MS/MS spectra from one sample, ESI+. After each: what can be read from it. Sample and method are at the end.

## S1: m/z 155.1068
67.056:41 81.071:7[C6H9+ (C3H6O2 lost)] 83.086:4[C6H11+ (C3H4O2 lost)] 95.087:7[C7H11+ (C2H4O2 lost)] 109.102:95[C8H13+ (CH2O2 lost)] 111.081:5[C7H11O+ (C2H4O lost)] 113.939:7 113.962:6 119.086:7[C9H11+ (2 H2O lost)] 127.035:4 137.095:15[C9H13O+ (H2O lost)] 137.134:7 155.107:100[C9H15O2+ (precursor)]
Annotation?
Likely formula C9H14O2 ([M+H]+, ion C9H15O2+). tR 1035 s.

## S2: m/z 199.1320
69.072:24 71.052:3 83.086:5[C6H11+] 97.102:11[C7H13+] 107.086:5[C8H11+ (C3H8O3 lost)] 111.043:6 111.117:100[C8H15+ (C3H4O3 lost)] 125.098:16 129.035:3 135.082:6[C9H11O+ (C2H8O2 lost)] 153.093:10[C9H13O2+ (C2H6O lost)] 157.069:7 157.105:3 157.976:10 158.032:3 163.145:8 171.039:4 171.082:4 171.139:3 181.117:5 181.160:6
Annotation?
Likely formula C11H18O3 ([M+H]+, ion C11H19O3+). This scan alone may not settle the call. tR 1023 s.

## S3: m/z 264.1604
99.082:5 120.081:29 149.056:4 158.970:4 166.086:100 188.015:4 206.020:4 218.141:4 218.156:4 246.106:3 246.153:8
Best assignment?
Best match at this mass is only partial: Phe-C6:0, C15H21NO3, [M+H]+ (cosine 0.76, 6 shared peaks). Formula candidates: C15H22NO3+ 0.96. If right, neutral C15H21NO3, [M+H]+. If C15H22NO3+: main product ions: 166.086 C9H12NO2+, 120.081 C8H10N+. tR 1038 s.

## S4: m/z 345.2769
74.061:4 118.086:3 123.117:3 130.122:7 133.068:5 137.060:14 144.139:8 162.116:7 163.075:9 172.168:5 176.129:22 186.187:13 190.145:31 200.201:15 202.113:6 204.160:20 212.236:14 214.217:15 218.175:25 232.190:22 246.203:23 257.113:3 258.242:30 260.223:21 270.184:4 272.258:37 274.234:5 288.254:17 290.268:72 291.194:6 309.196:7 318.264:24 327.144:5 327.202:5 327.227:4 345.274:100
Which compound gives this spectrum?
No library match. Formula candidates: C18H37N2O4+ 0.10. By mass alone: 74.061 C3H8NO+. tR 1028 s.

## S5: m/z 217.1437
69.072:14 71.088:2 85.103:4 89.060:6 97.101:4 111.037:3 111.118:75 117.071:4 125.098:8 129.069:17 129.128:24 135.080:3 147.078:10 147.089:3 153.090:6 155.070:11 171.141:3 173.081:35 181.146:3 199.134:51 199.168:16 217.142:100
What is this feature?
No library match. Formula candidates: C11H21O4+ 0.94. If right, neutral C11H20O4, [M+H]+. If C11H21O4+: peaks explained: 199.134 C11H19O3+, 173.081 C8H13O4+, 155.070 C8H11O3+, 129.128 C8H17O+, 125.098 C8H13O+, 117.071 C9H9+, 111.118 C8H15+, 97.101 C7H13+, 89.060 C4H9O2+. Precursor loses H2O to 199.134. tR 1024 s.

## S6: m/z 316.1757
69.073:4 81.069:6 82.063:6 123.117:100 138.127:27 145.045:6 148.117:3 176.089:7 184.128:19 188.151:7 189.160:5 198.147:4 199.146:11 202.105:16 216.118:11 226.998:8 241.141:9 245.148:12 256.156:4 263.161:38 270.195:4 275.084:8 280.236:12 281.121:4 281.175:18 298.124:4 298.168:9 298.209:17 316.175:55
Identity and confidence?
Ion formula probably C15H26NO6+. tR 1011 s.

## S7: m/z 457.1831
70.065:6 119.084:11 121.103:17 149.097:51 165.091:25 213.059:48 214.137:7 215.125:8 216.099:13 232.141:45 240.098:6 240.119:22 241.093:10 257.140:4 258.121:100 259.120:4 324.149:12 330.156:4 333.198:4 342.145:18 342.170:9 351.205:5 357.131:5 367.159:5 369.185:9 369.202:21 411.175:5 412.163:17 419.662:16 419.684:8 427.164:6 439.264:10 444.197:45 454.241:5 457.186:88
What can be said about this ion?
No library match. No confident formula. Precursor loses CH3NO to 412.163. By mass alone: 149.097 C10H13O+, 121.103 C9H13+, 70.065 C4H8N+. tR 1032 s.

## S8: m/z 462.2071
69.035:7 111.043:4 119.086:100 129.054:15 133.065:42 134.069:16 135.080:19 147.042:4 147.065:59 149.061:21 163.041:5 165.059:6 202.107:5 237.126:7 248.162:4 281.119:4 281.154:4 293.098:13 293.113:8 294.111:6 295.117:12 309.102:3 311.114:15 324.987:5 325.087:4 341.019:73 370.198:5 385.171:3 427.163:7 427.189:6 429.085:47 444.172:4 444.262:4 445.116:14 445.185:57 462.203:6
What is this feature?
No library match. No confident formula. Precursor loses NH3 to 445.185. By mass alone: 119.086 C9H11+. tR 1031 s.

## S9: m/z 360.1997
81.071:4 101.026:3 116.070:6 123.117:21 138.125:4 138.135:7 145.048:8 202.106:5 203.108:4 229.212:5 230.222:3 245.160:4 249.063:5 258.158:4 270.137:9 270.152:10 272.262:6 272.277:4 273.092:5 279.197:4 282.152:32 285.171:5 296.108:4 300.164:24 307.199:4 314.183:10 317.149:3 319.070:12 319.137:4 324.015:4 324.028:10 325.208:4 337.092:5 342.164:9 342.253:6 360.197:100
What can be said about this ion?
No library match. No confident formula. Precursor loses C2H5NO2 to 285.171, C6H6 to 282.152. By mass alone: 123.117 C9H15+, 116.070 C5H10NO2+, 81.071 C6H9+. tR 1020 s.

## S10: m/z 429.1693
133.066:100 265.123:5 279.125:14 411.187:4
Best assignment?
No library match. Formula candidates: C27H25O5+ 0.58; C19H29N2O7S+ 0.12. If C27H25O5+: fragment formulas: 279.125 C15H19O5+, 265.123 C18H17O2+, 133.066 C9H9O+. tR 1039 s.

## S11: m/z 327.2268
98.984:4 109.101:3 116.069:4 123.118:7[C9H15+] 135.117:3 147.116:3 151.153:5 153.129:5[C10H17O+] 161.126:3 174.988:4 191.139:3 195.137:3 203.173:3 235.208:3 239.159:8 245.152:3 273.257:4 281.064:6 291.194:13 291.268:11 292.193:62[C17H26NO3+ (H2O + NH3 lost)] 309.098:7 309.117:4 309.202:14 309.275:13 310.113:4 310.202:100[C17H28NO4+ (NH3 lost)] 327.232:4[C17H31N2O4+ (precursor)]
What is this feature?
Ion formula probably C17H31N2O4+. tR 1011 s.

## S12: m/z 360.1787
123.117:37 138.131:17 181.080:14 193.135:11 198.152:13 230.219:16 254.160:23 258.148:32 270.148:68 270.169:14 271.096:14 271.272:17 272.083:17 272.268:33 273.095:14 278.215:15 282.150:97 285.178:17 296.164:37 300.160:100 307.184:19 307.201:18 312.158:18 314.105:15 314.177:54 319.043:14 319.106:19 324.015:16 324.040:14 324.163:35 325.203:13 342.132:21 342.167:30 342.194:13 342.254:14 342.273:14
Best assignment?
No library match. Formula candidates: C20H26NO5+ 0.68. If right, neutral C20H25NO5, [M+H]+. If C20H26NO5+: fragments: 324.163 C20H22NO3+, 314.177 C19H24NO3+, 300.160 C18H22NO3+, 296.164 C19H22NO2+, 282.150 C18H20NO2+, 271.096 C16H15O4+, 123.117 C9H15+. Precursor loses C2H4O2 to 300.160, CH2O2 + H2O to 296.164. tR 1022 s.

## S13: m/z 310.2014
74.062:6 138.142:5 149.137:4 191.138:5 195.138:20[C12H19O2+] 236.131:5 247.114:7 264.205:7 292.193:100[C17H26NO3+ (H2O lost)] 292.270:8 310.202:86[C17H28NO4+ (precursor)]
What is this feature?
Likely formula C17H27NO4 ([M+H]+, ion C17H28NO4+). This scan alone may not settle the call. tR 1010 s.

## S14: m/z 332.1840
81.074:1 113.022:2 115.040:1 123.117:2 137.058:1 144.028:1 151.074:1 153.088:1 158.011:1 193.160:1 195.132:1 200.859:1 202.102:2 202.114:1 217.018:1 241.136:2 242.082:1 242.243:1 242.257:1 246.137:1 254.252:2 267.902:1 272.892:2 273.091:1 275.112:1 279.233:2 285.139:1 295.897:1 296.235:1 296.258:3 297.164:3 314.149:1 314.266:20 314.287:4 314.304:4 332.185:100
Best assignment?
Ion formula probably C17H27NNaO4+. Another ion of the same compound would help confirm this. tR 1012 s.

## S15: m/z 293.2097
107.091:1 121.102:2[C9H13+] 123.116:1[C9H15+] 133.065:6[C9H9O+] 133.082:1 133.101:3[C10H13+] 134.066:2 139.116:2 145.103:2 147.115:4 149.090:2 151.113:4[C10H15O+] 153.099:1 155.100:1 155.116:1 159.972:1 163.114:4 177.164:2[C13H21+] 186.126:3 193.115:2 205.126:4 219.143:2 223.130:6 229.186:2 235.068:1 237.102:1 237.118:2 237.160:1 239.178:5 244.265:9 247.089:3 247.136:2 249.115:4 257.196:5 275.203:33[C18H27O2+ (H2O lost)] 293.211:100[C18H29O3+ (precursor)]
Identity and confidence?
Ion formula probably C18H29O3+. tR 1041 s.

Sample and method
Instrument: TripleTOF 5600
Study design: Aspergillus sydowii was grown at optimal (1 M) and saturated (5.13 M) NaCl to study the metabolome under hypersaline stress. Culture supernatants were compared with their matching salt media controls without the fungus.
Sample: method: TripleTOF 5600+ positive, Phenyl-Hexyl nanoLC; material: culture medium; run type: medium control; treatment: 5.13 M NaCl
Dataset: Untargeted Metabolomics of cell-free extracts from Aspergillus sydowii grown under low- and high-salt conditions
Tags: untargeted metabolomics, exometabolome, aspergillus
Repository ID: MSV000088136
